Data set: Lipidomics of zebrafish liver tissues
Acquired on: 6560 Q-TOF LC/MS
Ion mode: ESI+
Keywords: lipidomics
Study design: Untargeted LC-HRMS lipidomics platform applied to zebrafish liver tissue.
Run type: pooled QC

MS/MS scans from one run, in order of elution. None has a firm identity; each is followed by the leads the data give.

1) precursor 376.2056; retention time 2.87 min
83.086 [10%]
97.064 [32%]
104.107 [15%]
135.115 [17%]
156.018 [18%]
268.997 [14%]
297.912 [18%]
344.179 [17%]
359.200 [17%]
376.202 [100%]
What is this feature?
Fragments with one fitting formula: 104.107 C5H14NO+, 83.086 C6H11+. Possible markers: 104.107 (choline).

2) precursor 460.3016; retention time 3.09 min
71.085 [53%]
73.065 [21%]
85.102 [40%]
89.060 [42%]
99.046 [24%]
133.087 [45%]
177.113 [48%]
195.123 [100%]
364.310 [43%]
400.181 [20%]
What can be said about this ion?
Fragments with one fitting formula: 89.060 C4H9O2+, 85.102 C6H13+, 73.065 C4H9O+, 71.085 C5H11+. Possible markers: 89.060 (polyethylene glycol unit).

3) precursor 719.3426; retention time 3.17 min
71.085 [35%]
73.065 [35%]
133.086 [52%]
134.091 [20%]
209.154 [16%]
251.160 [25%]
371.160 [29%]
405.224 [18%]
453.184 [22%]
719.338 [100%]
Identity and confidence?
Fragments with one fitting formula: 73.065 C4H9O+, 71.085 C5H11+.

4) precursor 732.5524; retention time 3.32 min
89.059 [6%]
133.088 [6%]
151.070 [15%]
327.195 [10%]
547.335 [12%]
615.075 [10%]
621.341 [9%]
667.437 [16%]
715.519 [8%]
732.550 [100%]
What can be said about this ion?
Ion formula probably C36H78NO13+. This scan alone may not settle the call.

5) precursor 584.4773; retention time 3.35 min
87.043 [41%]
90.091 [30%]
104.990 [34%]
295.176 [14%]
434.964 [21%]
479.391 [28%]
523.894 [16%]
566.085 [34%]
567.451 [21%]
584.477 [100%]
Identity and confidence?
Ion formula probably C30H66NO9+. This scan alone may not settle the call.

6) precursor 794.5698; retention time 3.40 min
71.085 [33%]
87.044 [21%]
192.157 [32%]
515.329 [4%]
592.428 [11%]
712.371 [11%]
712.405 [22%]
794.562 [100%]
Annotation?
Fragments with one fitting formula: 87.044 C4H7O2+, 71.085 C5H11+.

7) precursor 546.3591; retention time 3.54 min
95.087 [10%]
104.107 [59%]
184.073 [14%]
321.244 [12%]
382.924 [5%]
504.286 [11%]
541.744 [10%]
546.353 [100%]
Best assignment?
Assigned ions: 184.073 C5H15NO4P+, 104.107 C5H14NO+. Tentatively the lipid LPC 20:3 (C28H52NO7P, [M+H]+). (p = 0.69)

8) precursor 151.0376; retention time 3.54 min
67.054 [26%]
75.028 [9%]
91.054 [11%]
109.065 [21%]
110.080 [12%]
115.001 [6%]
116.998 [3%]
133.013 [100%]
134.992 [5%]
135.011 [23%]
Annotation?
Fragments with one fitting formula: 91.054 C7H7+, 67.054 C5H7+.

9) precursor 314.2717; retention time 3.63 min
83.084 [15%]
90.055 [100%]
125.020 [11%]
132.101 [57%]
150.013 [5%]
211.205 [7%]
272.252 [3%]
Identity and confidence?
C18H36NO3+; most likely C18H35NO3 as [M+H]+. No structure assigned. Likely class: Carboxylic acids and derivatives. (p = 0.92).
Ranked candidates for C18H35NO3 [M+H]+: 2-(pentadecanoylamino)propanoic acid, CCCCCCCCCCCCCCC(=O)NC(C)C(=O)O 21%; 2-(dodecanoylamino)-4-methylpentanoic acid, CCCCCCCCCCCC(=O)NC(CC(C)C)C(=O)O 5%; not listed 74%

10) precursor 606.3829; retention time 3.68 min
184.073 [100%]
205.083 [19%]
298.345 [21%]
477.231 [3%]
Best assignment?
Ion formula probably C30H57NO9P+. This scan alone may not settle the call. (p = 0.68)

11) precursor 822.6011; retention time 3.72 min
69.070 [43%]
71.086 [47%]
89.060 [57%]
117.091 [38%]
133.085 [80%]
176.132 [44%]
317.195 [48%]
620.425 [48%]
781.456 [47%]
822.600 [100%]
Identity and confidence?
Fragments with one fitting formula: 89.060 C4H9O2+, 71.086 C5H11+, 69.070 C5H9+. Possible markers: 89.060 (polyethylene glycol unit).

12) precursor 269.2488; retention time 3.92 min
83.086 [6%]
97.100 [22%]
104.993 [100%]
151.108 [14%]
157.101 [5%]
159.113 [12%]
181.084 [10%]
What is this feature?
Fragments with one fitting formula: 83.086 C6H11+.

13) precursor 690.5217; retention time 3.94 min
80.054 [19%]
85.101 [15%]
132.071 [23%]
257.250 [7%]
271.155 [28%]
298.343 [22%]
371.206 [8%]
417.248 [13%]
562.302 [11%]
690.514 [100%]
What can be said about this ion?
Fragments with one fitting formula: 85.101 C6H13+.

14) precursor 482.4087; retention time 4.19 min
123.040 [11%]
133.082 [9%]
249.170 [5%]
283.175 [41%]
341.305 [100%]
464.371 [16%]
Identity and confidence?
Assigned ions: 283.175 C12H27O7+, 249.170 C12H25O5+. C25H56NO7+; most likely C25H52O7 as [M+NH4]+. No structure assigned. Much of the strong signal is not assigned to this ion.

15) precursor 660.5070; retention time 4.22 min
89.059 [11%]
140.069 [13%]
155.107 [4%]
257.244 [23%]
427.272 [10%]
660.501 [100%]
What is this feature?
Fragments with one fitting formula: 155.107 C9H15O2+, 89.059 C4H9O2+. Possible markers: 89.059 (polyethylene glycol unit).

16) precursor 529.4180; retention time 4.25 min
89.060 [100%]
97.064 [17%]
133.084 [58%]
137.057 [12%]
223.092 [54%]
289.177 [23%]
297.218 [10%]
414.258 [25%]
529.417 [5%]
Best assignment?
Ion formula probably C26H58NO9+. The selected precursor is its M+1 isotope peak.

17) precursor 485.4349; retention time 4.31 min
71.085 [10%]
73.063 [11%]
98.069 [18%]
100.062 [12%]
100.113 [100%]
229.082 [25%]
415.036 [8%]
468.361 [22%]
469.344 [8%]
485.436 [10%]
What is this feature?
Formula candidates: C28H57N2O4+ (34% of fragment height). Fragments with one fitting formula: 100.113 C6H14N+, 71.085 C5H11+.

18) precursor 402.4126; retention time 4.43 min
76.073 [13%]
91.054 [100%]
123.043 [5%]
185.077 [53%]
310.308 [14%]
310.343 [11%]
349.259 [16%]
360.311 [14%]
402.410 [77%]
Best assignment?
Composition C28H52N+; not identified further.

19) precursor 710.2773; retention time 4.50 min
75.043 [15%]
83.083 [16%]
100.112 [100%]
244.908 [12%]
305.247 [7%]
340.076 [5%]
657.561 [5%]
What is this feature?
Fragments with one fitting formula: 100.112 C6H14N+, 75.043 C3H7O2+.

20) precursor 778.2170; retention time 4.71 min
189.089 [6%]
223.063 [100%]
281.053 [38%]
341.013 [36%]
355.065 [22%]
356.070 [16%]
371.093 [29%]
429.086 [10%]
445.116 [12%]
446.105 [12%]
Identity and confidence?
Likely siloxane background ion. This scan alone may not settle the call. (p = 0.93)

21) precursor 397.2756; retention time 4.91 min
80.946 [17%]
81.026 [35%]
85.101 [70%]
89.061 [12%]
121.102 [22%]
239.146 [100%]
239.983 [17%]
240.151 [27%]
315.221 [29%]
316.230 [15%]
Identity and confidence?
Ion formula probably C19H42O6P+.

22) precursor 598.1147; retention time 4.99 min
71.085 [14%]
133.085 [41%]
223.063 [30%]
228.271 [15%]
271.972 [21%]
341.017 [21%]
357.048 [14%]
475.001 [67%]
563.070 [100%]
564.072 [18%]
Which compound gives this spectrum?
Mass differences fit H2O + NH3 to 563.070. Fragments with one fitting formula: 71.085 C5H11+.

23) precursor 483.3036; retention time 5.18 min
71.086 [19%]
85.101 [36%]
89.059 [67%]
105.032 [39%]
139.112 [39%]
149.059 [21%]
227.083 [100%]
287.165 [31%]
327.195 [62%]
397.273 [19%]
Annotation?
Formula candidates: C24H43N4O4S+ (100% of fragment height). Fragments with one fitting formula: 89.059 C4H9O2+, 85.101 C6H13+, 71.086 C5H11+. Possible markers: 89.059 (polyethylene glycol unit).

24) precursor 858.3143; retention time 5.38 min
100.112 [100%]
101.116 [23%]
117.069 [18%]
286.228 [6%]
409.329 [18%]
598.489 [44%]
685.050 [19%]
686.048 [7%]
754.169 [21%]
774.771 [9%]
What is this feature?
Fragments with one fitting formula: 117.069 C9H9+, 100.112 C6H14N+.

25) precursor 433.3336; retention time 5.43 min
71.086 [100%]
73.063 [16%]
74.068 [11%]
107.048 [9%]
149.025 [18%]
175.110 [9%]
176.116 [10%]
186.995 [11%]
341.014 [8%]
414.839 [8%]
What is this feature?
Peaks explained: 107.048 C7H7O+, 71.086 C5H11+. Ion formula probably C27H45O4+. (p = 0.55).
Ranked candidates for C27H44O4 [M+H]+: 2-O-decyl 1-O-nonyl benzene-1,2-dicarboxylate, CCCCCCCCCCOC(=O)c1ccccc1C(=O)OCCCCCCCCC 17%; CC(C)CCCCCCCOC(=O)c1ccccc1C(=O)OCCCCCCC(C)C 6%; CC(C)CCCCCCCCOC(=O)c1ccccc1C(=O)OCCCCCC(C)C 5%; not listed 72%

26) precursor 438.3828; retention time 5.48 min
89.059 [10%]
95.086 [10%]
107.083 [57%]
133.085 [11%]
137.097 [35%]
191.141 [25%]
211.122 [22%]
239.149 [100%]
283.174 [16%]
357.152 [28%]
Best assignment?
Ion formula probably C23H52NO6+. This scan alone may not settle the call. (p = 0.62)

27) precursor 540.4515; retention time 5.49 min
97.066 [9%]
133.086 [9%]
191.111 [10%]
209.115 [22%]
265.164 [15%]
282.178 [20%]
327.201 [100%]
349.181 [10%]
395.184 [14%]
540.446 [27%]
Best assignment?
Main product ions: 327.201 C14H31O8+, 265.164 C12H25O6+, 97.066 C6H9O+. [M+NH4]+ of C28H58O8; probably CCCCCCCCCCCCCCOCCOCCOCCOCCOCCOCCOCCO or a near isomer. (p = 0.72).
Ranked candidates for C28H58O8 [M+NH4]+: CCCCCCCCCCCCCCOCCOCCOCCOCCOCCOCCOCCO 72%; not listed 28%

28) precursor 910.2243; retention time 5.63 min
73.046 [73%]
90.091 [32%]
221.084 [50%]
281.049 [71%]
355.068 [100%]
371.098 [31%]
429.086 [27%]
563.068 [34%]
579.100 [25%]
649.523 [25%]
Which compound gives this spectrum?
Fragments with one fitting formula: 90.091 C4H12NO+.

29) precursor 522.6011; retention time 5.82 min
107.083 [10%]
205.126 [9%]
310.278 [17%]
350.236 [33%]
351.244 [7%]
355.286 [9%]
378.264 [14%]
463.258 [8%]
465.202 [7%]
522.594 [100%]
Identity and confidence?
Ion formula probably C36H76N+.

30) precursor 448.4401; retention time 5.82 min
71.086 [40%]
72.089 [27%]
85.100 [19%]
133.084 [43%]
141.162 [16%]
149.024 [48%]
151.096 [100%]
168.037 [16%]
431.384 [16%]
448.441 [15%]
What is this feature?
Peaks explained: 151.096 C6H15O4+, 71.086 C5H11+. [M+NH4]+ of C26H54O4; a weak lead is 2-[2-(2-icosoxyethoxy)ethoxy]ethanol, CCCCCCCCCCCCCCCCCCCCOCCOCCOCCO or something close to it.
